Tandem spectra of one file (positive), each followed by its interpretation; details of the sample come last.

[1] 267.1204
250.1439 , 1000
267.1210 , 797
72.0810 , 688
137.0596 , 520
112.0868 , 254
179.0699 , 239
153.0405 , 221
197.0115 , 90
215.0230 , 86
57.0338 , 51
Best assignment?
Ion formula probably C12H20NaO5+. This ion alone may not settle the call. Elutes at 49 s.

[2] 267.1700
250.1438 , 1000 (C14H20NO3+ loss of NH3)
267.1695 , 833 (C14H23N2O3+ precursor)
72.0810 , 591 (C4H10N+)
137.0599 , 530 (C8H9O2+)
153.0407 , 242
112.0867 , 215
179.0698 , 214 (C10H11O3+ loss of C4H12N2)
197.0120 , 184
What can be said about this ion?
[M+H]+ of C14H22N2O3; best candidate, uncertain: COc1cc(CCC(=O)NCCCCN)ccc1O. (p = 0.67). Elutes at 45 s.
Candidates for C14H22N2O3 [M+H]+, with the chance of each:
COc1cc(CCC(=O)NCCCCN)ccc1O 0.67
other 0.33

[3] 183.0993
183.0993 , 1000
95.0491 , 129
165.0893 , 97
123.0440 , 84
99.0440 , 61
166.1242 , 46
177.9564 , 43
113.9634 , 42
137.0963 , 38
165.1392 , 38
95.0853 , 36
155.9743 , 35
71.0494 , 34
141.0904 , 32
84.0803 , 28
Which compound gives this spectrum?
Likely inorganic or metal-containing ion. This scan alone may not settle the call. (p = 0.78). Elutes at 45 s.

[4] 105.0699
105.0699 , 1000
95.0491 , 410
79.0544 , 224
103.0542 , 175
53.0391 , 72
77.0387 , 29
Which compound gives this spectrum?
The ion is C8H9+. Elutes at 38 s.

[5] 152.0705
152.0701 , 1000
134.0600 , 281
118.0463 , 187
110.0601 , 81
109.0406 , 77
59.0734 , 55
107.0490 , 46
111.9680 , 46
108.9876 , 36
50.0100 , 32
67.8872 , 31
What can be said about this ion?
Likely formula C8H9NO2 ([M+H]+, ion C8H10NO2+). Elutes at 49 s.

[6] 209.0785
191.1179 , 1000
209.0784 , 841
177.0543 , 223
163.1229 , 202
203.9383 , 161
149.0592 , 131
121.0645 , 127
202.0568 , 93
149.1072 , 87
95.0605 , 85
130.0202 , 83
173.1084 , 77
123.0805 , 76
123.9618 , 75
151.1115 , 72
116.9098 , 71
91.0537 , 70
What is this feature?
Ion formula probably C9H14NaO4+. This ion alone may not settle the call. Elutes at 39 s.

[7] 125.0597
107.0855 , 1000
83.0492 , 680 (C5H7O+ loss of C2H2O)
69.0338 , 440 (C4H5O+ loss of C3H4O)
55.9349 , 433
79.0544 , 355 (C6H7+ loss of CH2O2)
55.0547 , 339 (C4H7+ loss of C3H2O2)
81.0700 , 310 (C6H9+ loss of CO2)
97.0647 , 302 (C6H9O+ loss of CO)
84.9597 , 298
111.0441 , 201 (C6H7O2+ loss of CH2)
125.0597 , 193 (C7H9O2+ precursor)
110.0363 , 183 (C6H6O2+•)
97.0076 , 168
91.0542 , 109
55.0183 , 99 (C3H3O+ loss of C4H6O)
69.0701 , 88 (C5H9+ loss of C2O2)
105.0699 , 86
102.9702 , 83
109.0647 , 77
83.0856 , 70
65.0389 , 70 (C5H5+ loss of C2H4O2)
120.9806 , 68
56.9652 , 65
116.9721 , 57
97.1012 , 53
Which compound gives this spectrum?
Likely formula C7H8O2 ([M+H]+, ion C7H9O2+). (p = 0.75). Elutes at 49 s.

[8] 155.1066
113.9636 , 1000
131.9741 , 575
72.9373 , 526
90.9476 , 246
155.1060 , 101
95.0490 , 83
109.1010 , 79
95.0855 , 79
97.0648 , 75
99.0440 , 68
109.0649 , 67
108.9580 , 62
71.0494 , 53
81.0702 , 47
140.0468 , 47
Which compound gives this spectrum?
Likely formula C9H14O2 ([M+H]+, ion C9H15O2+). Much of the strong signal is not assigned to this ion. Elutes at 48 s.

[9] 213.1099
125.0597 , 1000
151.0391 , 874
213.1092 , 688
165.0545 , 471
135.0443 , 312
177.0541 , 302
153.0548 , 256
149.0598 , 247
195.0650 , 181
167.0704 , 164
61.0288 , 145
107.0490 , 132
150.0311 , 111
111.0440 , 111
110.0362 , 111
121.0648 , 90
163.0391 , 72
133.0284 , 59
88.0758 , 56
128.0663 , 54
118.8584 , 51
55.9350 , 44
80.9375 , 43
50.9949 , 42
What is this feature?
Small ions: 167.0704 C9H11O3+, 153.0548 C8H9O3+, 88.0758 C4H10NO+, 61.0288 C2H5O2+. Elutes at 53 s.

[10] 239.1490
89.0597 , 1000 (C4H9O2+ (piece *CCOCCO))
133.0858 , 334 (C6H13O3+ (piece *CCOCCOCCO))
239.1465 , 48 (C10H23O6+ precursor)
Identity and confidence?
[M+H]+ of C10H22O6, probably pentaethylene glycol, OCCOCCOCCOCCOCCO. (p = 0.90). Elutes at 44 s.
Candidates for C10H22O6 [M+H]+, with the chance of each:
pentaethylene glycol, OCCOCCOCCOCCOCCO 0.90
other 0.10

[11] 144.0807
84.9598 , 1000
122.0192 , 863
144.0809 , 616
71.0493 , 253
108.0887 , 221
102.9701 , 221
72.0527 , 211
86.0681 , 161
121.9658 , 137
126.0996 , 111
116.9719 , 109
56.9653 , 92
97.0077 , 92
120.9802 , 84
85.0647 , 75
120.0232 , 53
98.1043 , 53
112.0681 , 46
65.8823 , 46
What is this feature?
Ion formula probably C10H10N+. This scan alone may not settle the call. Much of the strong signal is not assigned to this ion. Elutes at 50 s.

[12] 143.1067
71.0494 , 1000 (C4H7O+ loss of C4H8O)
120.0235 , 562
85.0649 , 517 (C5H9O+ loss of C3H6O)
107.0855 , 454 (C8H11+ loss of 2 H2O)
84.9599 , 272
125.0960 , 272 (C8H13O+ loss of H2O)
126.0911 , 218
97.1012 , 194 (C7H13+ loss of CH2O2)
55.0547 , 177 (C4H7+ loss of C4H8O2)
143.1066 , 170 (C8H15O2+ precursor)
97.0074 , 130
73.0650 , 123 (C4H9O+ loss of C4H6O)
83.0492 , 114 (C5H7O+ loss of C3H8O)
83.0856 , 110 (C6H11+ loss of C2H4O2)
57.0703 , 107 (C4H9+ loss of C4H6O2)
102.9699 , 79
69.0339 , 70 (C4H5O+ loss of C4H10O)
81.0699 , 69 (C6H9+ loss of C2H6O2)
79.0545 , 59 (C6H7+ loss of C2H8O2)
78.9973 , 49
59.0495 , 43 (C3H7O+ loss of C5H8O)
125.9866 , 41
What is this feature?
Likely formula C8H14O2 ([M+H]+, ion C8H15O2+). (p = 0.86). Elutes at 46 s.

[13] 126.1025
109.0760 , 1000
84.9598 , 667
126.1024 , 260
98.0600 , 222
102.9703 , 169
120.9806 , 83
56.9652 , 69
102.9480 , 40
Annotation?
The ion is C6H12N3+. This scan alone may not settle the call. Elutes at 42 s.

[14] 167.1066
140.0342 , 1000
109.0650 , 605 (C7H9O+ loss of C3H6O)
107.0855 , 577 (C8H11+ loss of C2H4O2)
149.0234 , 429
167.1063 , 419 (C10H15O2+ precursor)
121.0840 , 346
84.9597 , 327
149.0599 , 274
81.0702 , 262 (C6H9+ loss of C4H6O2)
149.0954 , 244 (C10H13O+ loss of H2O)
109.0760 , 240
79.0545 , 224 (C6H7+ loss of C4H8O2)
125.0964 , 223 (C8H13O+ loss of C2H2O)
123.0439 , 220 (C7H7O2+ loss of C3H8)
107.0490 , 211 (C7H7O+ loss of C3H8O)
121.0648 , 209 (C8H9O+ loss of C2H6O)
116.9664 , 192
125.0601 , 187 (C7H9O2+ loss of C3H6)
131.0859 , 181 (C10H11+ loss of 2 H2O)
125.1073 , 170
121.1008 , 169 (C9H13+ loss of CH2O2)
150.0918 , 143
91.0544 , 139 (C7H7+ loss of C3H8O2)
93.0698 , 134 (C7H9+ loss of C3H6O2)
95.0487 , 124 (C6H7O+ loss of C4H8O)
97.0648 , 123 (C6H9O+ loss of C4H6O)
102.9706 , 123
55.0183 , 115 (C3H3O+)
139.0752 , 110 (C8H11O2+ loss of C2H4)
56.9653 , 107
97.1013 , 104 (C7H13+ loss of C3H2O2)
149.1065 , 98
61.0213 , 87
152.0465 , 85
95.0859 , 81 (C7H11+ loss of C3H4O2)
97.9823 , 80
Annotation?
Likely formula C10H14O2 ([M+H]+, ion C10H15O2+). (p = 0.84). Elutes at 42 s.

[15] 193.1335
176.1068 , 1000 (C11H14NO+ loss of NH3)
105.0335 , 895 (C7H5O+ loss of C4H12N2)
193.1339 , 584 (C11H17N2O+ precursor)
72.0811 , 196 (C4H10N+)
134.0600 , 113 (C8H8NO+ loss of C3H9N)
135.0441 , 106
84.9598 , 94
147.0919 , 67 (C9H11N2+ loss of C2H6O)
107.8917 , 67
161.0609 , 57
65.0728 , 48
What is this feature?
[M+H]+ of C11H16N2O; best candidate, uncertain: Aminobutyl benzamide, NCCCCNC(=O)c1ccccc1. Class: Benzene and substituted derivatives. (p = 0.67). Elutes at 47 s.
Candidates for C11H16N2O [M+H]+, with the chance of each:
Aminobutyl benzamide, NCCCCNC(=O)c1ccccc1 0.67
other 0.33

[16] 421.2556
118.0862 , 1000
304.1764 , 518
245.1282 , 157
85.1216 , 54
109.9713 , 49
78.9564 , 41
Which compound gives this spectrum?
Small ions: 118.0862 C5H12NO2+. Elutes at 41 s.

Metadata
Source given for the study: environmental samples
Instrument: Q Exactive
Study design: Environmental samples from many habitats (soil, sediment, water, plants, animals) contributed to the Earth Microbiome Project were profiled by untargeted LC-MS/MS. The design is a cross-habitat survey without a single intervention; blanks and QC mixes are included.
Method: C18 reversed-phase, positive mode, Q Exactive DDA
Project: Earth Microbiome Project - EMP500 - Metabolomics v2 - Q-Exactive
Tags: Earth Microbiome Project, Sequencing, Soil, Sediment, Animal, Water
